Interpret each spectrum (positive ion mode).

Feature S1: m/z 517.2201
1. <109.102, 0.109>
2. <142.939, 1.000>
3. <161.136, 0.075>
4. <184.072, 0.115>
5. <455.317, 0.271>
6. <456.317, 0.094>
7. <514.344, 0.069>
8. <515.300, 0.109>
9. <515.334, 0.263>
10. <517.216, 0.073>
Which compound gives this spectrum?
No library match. Formula: undetermined. Small ions: 109.102 C8H13+. Eluted at 5.1 min.

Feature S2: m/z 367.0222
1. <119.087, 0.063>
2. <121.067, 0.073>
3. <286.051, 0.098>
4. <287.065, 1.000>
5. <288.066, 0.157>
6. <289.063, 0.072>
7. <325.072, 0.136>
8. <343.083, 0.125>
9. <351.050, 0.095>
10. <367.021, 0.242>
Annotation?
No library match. Formula: undetermined. Precursor loses SO3 to 287.065. Small ions: 119.087 C9H11+. Eluted at 3.7 min.

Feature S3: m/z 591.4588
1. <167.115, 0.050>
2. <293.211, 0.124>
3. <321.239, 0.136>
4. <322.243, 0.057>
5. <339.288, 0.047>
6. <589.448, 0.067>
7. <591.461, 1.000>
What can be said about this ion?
Best ion formula, uncertain: C34H64NaO6+. A better scan would help confirm this. Eluted at 8.2 min.

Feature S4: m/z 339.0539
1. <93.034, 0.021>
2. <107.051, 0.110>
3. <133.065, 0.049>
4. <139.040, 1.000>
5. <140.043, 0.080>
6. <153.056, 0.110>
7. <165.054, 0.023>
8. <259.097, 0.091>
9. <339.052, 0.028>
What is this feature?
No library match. Formula candidates: C15H15O7S+ (score 0.60, explains 80%). Under C15H15O7S+: main product ions: 259.097 C15H15O4+, 153.056 C8H9O3+, 139.040 C7H7O3+, 133.065 C9H9O+, 107.051 C7H7O+. Eluted at 3.2 min.

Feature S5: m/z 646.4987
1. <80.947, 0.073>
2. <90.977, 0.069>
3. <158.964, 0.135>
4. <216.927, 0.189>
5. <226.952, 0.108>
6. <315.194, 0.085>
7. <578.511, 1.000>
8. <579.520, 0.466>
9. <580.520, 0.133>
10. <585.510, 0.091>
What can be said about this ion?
Likely inorganic or metal-containing ion. Eluted at 10.2 min.

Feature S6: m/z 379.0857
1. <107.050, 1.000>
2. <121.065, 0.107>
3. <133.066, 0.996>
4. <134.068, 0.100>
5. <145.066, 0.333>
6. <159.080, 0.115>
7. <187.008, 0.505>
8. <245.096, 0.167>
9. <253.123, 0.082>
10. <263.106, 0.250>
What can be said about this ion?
Tentatively Enterolactone 3''-sulfate, O=C1OCC(Cc2cccc(OS(=O)(=O)O)c2)C1Cc1cccc(O)c1 or a related isomer (C18H18O7S, [M+H]+). Eluted at 3.9 min.
Annotated peaks: 107.050 = C7H7O+ | 121.065 = C8H9O+ | 133.066 = C9H9O+ | 145.066 = C10H9O+ | 187.008 = C7H7O4S+ | 253.123 = C17H17O2+
Candidates for C18H18O7S [M+H]+, with the chance of each: Enterolactone 3'-sulfate, O=C1OCC(Cc2cccc(O)c2)C1Cc1cccc(OS(=O)(=O)O)c1, p=0.30 | Enterolactone 3''-sulfate, O=C1OCC(Cc2cccc(OS(=O)(=O)O)c2)C1Cc1cccc(O)c1, p=0.22 | none of these, p=0.48

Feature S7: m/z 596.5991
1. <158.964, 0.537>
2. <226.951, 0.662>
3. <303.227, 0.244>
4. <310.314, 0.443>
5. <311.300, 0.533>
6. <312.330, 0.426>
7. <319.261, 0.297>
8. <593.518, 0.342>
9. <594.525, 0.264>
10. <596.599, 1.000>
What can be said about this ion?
Best ion formula, uncertain: C38H78NO3+. Eluted at 11.8 min.

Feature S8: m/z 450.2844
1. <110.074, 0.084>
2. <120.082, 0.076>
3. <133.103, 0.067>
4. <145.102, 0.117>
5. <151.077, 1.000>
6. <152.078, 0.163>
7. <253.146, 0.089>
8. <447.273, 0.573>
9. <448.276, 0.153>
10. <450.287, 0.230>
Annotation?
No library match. Formula: undetermined. Small ions: 145.102 C11H13+, 133.103 C10H13+, 120.082 C8H10N+. Eluted at 4.5 min.

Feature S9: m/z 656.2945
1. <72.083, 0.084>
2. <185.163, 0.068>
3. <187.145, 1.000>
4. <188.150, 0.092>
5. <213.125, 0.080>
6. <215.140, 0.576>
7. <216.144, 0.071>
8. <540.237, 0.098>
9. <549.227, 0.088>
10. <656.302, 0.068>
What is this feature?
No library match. Formula: undetermined. Eluted at 2.7 min.

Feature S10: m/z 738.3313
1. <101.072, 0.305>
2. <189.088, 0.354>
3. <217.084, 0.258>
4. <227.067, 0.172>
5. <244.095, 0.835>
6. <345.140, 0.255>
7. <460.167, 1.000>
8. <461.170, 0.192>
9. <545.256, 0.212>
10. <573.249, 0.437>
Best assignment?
Ion C32H48N7O13+, likely [M+H]+ of C32H47N7O13; structure open. Eluted at 3.2 min.
Annotated peaks: 101.072 = C4H9N2O+ | 189.088 = C7H13N2O4+ | 227.067 = C9H11N2O5+ | 460.167 = C12H26N7O12+
Candidates for C32H47N7O13 [M+H]+, with the chance of each: CCC(C)C(NC(=O)C(CC(=O)O)NC(=O)C(CCC(N)=O)NC(=O)C(CCC(=O)O)NC(=O)C(N)CO)C(=O)NC(Cc1ccccc1)C(=O)O (in silico), p=0.13 | none of these, p=0.87

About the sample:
Organism: Mus musculus
MS platform: maXis
Study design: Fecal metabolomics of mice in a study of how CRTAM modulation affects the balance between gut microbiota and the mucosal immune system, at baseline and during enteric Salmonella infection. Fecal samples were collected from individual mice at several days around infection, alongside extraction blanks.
Sex: male
Time: day 10
Health: healthy
Extract: 50% methanol
Method: C18 reverse phase, positive ESI, Bruker maXis Impact
Treatment: Salmonella infection
Material: feces
Title: SEED - Mouse Fecal Samples
Repository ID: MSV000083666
